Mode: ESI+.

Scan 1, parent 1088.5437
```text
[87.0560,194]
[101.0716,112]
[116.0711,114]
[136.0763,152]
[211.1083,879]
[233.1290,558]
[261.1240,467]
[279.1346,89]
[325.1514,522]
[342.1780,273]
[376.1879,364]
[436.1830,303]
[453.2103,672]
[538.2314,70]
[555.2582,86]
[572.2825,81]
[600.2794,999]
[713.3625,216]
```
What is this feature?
Ion formula probably C53H74N11O14+. tR 675 s.
Peak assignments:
87.0560 C3H7N2O+
101.0716 C4H9N2O+
116.0711 C5H10NO2+
136.0763 C8H10NO+
211.1083 C10H15N2O3+
233.1290 C13H17N2O2+
261.1240 C14H17N2O3+
279.1346 C14H19N2O4+
376.1879 C19H26N3O5+

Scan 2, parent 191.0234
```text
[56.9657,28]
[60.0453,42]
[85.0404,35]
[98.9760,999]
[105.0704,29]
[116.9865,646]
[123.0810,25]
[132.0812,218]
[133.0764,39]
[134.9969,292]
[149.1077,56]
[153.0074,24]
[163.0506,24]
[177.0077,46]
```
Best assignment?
Likely calcium adduct ion: CaC5H11O5+. tR 675 s.

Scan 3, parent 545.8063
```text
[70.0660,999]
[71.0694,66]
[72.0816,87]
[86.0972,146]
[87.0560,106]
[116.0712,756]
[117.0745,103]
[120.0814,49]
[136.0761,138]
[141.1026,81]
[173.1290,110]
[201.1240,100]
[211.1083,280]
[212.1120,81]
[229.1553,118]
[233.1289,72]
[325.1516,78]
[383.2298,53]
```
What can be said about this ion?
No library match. No confident formula. Small ions: 173.1290 C8H17N2O2+, 141.1026 C7H13N2O+, 136.0761 C8H10NO+, 116.0712 C5H10NO2+, 87.0560 C3H7N2O+, 86.0972 C5H12N+. tR 679 s.

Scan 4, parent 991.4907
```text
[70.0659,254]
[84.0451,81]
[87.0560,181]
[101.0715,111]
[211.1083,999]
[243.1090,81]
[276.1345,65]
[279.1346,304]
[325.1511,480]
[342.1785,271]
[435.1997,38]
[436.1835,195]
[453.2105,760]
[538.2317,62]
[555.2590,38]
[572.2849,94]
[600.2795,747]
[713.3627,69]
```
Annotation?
Ion formula probably C51H68N8NaO11+. Another ion of the same compound would help confirm this. tR 666 s.
Peak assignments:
70.0659 C4H8N+
84.0451 C4H6NO+
87.0560 C3H7N2O+
101.0715 C4H9N2O+
211.1083 C10H15N2O3+
342.1785 C14H24N5O5+

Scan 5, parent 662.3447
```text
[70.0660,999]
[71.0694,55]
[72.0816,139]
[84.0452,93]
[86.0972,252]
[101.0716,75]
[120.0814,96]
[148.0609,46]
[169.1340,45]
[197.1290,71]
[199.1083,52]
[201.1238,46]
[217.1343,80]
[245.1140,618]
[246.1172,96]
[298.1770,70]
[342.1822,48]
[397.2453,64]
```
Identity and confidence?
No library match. No confident formula. Small ions: 120.0814 C8H10N+, 101.0716 C4H9N2O+, 86.0972 C5H12N+, 84.0452 C4H6NO+. tR 667 s.

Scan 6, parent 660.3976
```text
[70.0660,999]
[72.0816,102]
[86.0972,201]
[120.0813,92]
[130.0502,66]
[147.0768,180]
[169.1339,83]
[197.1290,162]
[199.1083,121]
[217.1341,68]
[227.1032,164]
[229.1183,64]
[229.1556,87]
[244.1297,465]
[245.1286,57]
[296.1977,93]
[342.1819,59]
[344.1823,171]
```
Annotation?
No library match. No confident formula. Small ions: 169.1339 C9H17N2O+, 147.0768 C5H11N2O3+, 130.0502 C5H8NO3+, 120.0813 C8H10N+, 86.0972 C5H12N+. tR 669 s.

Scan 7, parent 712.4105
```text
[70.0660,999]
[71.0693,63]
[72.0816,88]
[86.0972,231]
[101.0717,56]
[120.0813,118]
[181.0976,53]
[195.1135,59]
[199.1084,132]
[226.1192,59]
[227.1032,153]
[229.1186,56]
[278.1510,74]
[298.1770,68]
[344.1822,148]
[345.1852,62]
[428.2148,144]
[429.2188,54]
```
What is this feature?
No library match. No confident formula. Small ions: 120.0813 C8H10N+, 101.0717 C4H9N2O+, 86.0972 C5H12N+. tR 672 s.

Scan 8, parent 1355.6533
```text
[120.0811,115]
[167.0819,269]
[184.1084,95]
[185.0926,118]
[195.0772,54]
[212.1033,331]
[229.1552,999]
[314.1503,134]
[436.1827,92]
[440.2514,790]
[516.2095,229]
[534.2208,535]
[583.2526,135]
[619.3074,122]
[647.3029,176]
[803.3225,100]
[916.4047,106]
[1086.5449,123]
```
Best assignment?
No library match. No confident formula. Small ions: 167.0819 C8H11N2O2+, 120.0811 C8H10N+. tR 681 s.

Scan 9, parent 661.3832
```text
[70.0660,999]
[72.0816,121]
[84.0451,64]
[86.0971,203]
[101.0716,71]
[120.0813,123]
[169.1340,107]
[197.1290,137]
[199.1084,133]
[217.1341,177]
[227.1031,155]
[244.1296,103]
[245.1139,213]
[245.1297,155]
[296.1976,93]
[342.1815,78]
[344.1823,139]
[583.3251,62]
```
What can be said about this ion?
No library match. No confident formula. Small ions: 169.1340 C9H17N2O+, 120.0813 C8H10N+, 101.0716 C4H9N2O+, 86.0971 C5H12N+, 84.0451 C4H6NO+. tR 670 s.

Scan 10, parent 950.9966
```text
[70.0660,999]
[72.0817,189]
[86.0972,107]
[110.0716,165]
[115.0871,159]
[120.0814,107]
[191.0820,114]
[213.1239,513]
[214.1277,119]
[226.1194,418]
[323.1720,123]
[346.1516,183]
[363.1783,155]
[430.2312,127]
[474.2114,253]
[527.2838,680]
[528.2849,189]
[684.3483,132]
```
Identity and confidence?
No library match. No confident formula. Small ions: 120.0814 C8H10N+, 115.0871 C5H11N2O+, 110.0716 C5H8N3+, 86.0972 C5H12N+. tR 666 s.

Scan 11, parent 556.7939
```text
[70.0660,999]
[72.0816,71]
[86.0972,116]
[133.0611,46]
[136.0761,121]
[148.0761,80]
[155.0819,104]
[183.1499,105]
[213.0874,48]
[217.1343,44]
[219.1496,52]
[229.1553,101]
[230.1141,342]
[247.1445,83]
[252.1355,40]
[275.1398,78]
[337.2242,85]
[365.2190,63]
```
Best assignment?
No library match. No confident formula. Small ions: 155.0819 C7H11N2O2+, 136.0761 C8H10NO+, 86.0972 C5H12N+. tR 671 s.

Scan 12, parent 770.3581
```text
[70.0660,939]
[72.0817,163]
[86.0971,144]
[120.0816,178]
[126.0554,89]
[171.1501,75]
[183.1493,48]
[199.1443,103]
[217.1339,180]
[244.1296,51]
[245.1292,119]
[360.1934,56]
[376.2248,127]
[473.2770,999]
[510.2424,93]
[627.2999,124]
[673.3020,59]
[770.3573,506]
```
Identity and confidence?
Likely formula C39H50N6O9 ([M+Na]+, ion C39H50N6NaO9+). What was isolated is the M+1 isotope of that ion. tR 671 s.

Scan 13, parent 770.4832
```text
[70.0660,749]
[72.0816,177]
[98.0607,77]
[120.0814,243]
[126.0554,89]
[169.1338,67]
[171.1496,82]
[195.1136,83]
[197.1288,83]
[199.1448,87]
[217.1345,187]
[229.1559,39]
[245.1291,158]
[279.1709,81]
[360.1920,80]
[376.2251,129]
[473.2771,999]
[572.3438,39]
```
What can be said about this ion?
Likely formula C40H63N7O8 ([M+H]+, ion C40H64N7O8+). Class: Polypeptides. tR 674 s.
Peak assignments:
70.0660 C4H8N+
72.0816 C4H10N+
98.0607 C5H8NO+
120.0814 C8H10N+
126.0554 C6H8NO2+
169.1338 C9H17N2O+
171.1496 C9H19N2O+
195.1136 C10H15N2O2+
197.1288 C10H17N2O2+
199.1448 C10H19N2O2+
217.1345 C13H17N2O+
245.1291 C14H17N2O2+
279.1709 C15H23N2O3+
473.2771 C25H37N4O5+
Possible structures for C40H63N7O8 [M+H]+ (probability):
CC(C)CC(NC(=O)C(Cc1ccccc1)NC(=O)C1CCCN1C(=O)C1CCCN1C(=O)C(NC(=O)C(NC(=O)C(N)C(C)C)C(C)C)C(C)C)C(=O)O (in silico), p=13%
CCC(C)C(NC(=O)C(Cc1ccccc1)NC(=O)C1CCCN1C(=O)C1CCCN1C(=O)C(NC(=O)C(NC(=O)C(N)C(C)C)C(C)C)C(C)C)C(=O)O (in silico), p=3%
not listed, p=84%

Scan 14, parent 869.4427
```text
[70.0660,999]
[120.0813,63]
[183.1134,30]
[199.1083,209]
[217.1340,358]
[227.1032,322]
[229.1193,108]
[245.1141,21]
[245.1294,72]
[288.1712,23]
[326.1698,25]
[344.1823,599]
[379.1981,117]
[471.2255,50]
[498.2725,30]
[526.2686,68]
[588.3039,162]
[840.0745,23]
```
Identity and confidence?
Likely formula C42H60N8O12 ([M+H]+, ion C42H61N8O12+). tR 665 s.
Peak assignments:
70.0660 C4H8N+
120.0813 C8H10N+
199.1083 C9H15N2O3+
217.1340 C13H17N2O+
227.1032 C10H15N2O4+
229.1193 C10H17N2O4+
245.1294 C14H17N2O2+
344.1823 C15H26N3O6+
526.2686 C27H36N5O6+

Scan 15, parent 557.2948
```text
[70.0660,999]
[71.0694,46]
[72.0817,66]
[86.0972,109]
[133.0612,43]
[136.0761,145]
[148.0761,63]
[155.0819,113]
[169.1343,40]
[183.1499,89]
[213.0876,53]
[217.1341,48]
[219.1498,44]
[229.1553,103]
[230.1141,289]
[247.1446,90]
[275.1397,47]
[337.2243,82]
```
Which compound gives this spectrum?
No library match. No confident formula. Small ions: 155.0819 C7H11N2O2+, 136.0761 C8H10NO+, 86.0972 C5H12N+. tR 673 s.

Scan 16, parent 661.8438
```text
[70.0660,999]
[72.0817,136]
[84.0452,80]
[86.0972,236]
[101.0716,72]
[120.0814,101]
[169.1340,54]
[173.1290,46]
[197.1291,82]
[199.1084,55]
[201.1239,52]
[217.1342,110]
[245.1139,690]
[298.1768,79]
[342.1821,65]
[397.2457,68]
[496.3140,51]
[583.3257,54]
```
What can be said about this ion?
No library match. No confident formula. Small ions: 169.1340 C9H17N2O+, 120.0814 C8H10N+, 101.0716 C4H9N2O+, 86.0972 C5H12N+, 84.0452 C4H6NO+. tR 667 s.

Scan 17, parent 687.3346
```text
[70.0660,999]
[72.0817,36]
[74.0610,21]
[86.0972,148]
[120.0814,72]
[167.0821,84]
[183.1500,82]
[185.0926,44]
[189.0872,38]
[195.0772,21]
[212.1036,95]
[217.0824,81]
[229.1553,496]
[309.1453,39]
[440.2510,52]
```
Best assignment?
Ion formula probably C28H47N8O12+. tR 665 s.
Peak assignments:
70.0660 C4H8N+
86.0972 C5H12N+
120.0814 C8H10N+
167.0821 C8H11N2O2+
183.1500 C10H19N2O+
185.0926 C8H13N2O3+
212.1036 C9H14N3O3+
217.0824 C8H13N2O5+
229.1553 C11H21N2O3+

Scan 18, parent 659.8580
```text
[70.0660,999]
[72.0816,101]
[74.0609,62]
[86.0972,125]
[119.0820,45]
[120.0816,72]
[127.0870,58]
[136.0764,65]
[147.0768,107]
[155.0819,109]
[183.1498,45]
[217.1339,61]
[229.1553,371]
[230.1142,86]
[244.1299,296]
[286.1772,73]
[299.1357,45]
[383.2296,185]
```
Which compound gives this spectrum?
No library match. No confident formula. Small ions: 155.0819 C7H11N2O2+, 147.0768 C5H11N2O3+, 136.0764 C8H10NO+, 127.0870 C6H11N2O+, 120.0816 C8H10N+, 86.0972 C5H12N+. tR 673 s.

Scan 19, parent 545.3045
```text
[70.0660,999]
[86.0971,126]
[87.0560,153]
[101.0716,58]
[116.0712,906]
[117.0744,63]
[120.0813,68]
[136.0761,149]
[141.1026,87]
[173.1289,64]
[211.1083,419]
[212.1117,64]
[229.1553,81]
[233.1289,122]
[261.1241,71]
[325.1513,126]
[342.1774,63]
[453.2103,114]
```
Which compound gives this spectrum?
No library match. No confident formula. Small ions: 173.1289 C8H17N2O2+, 141.1026 C7H13N2O+, 136.0761 C8H10NO+, 120.0813 C8H10N+, 116.0712 C5H10NO2+, 101.0716 C4H9N2O+, 87.0560 C3H7N2O+, 86.0971 C5H12N+. tR 677 s.

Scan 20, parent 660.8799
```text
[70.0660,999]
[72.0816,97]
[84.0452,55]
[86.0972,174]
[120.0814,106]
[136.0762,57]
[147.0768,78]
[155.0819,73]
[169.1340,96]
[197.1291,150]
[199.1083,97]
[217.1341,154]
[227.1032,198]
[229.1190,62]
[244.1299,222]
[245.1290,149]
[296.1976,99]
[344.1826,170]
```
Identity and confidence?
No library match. No confident formula. Small ions: 169.1340 C9H17N2O+, 155.0819 C7H11N2O2+, 147.0768 C5H11N2O3+, 136.0762 C8H10NO+, 120.0814 C8H10N+, 86.0972 C5H12N+. tR 670 s.

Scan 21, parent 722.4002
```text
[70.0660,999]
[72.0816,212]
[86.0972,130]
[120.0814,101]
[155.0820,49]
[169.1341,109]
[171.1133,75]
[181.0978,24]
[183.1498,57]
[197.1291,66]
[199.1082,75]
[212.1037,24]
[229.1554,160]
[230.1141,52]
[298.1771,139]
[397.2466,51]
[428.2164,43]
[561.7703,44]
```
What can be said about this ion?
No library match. No confident formula. Small ions: 171.1133 C8H15N2O2+, 169.1341 C9H17N2O+, 120.0814 C8H10N+, 86.0972 C5H12N+. tR 678 s.

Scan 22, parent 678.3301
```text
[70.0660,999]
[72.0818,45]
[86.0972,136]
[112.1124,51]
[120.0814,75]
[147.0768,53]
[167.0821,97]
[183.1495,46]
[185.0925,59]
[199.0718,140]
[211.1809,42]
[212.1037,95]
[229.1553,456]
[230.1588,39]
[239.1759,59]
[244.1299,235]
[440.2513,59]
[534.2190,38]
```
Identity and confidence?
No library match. No confident formula. Small ions: 167.0821 C8H11N2O2+, 147.0768 C5H11N2O3+, 120.0814 C8H10N+, 112.1124 C7H14N+, 86.0972 C5H12N+. tR 677 s.

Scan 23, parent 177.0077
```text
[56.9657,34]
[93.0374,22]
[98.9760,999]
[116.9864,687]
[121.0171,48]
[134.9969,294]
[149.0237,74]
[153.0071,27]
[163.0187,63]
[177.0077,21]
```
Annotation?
Likely calcium adduct ion: CaC4H9O5+. tR 680 s.

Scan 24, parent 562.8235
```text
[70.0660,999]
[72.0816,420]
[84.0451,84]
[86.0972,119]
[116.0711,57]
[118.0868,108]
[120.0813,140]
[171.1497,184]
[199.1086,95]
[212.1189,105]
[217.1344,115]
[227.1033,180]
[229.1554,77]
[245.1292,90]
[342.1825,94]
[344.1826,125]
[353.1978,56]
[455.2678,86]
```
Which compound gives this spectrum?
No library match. No confident formula. Small ions: 171.1497 C9H19N2O+, 120.0813 C8H10N+, 118.0868 C5H12NO2+, 116.0711 C5H10NO2+, 86.0972 C5H12N+, 84.0451 C4H6NO+. tR 681 s.

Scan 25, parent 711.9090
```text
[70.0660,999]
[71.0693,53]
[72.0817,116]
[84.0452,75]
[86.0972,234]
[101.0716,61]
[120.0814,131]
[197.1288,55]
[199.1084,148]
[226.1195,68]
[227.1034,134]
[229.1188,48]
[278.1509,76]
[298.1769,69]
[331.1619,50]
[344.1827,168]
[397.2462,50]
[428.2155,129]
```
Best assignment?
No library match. No confident formula. Small ions: 120.0814 C8H10N+, 101.0716 C4H9N2O+, 86.0972 C5H12N+, 84.0452 C4H6NO+. tR 667 s.

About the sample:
Organism: Pseudomonas frederiksbergensis
MS platform: Q Exactive
Preparation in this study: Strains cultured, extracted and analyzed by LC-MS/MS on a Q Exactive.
Strain: OS210
Project: Tiny Earth JGI strains Batch 1
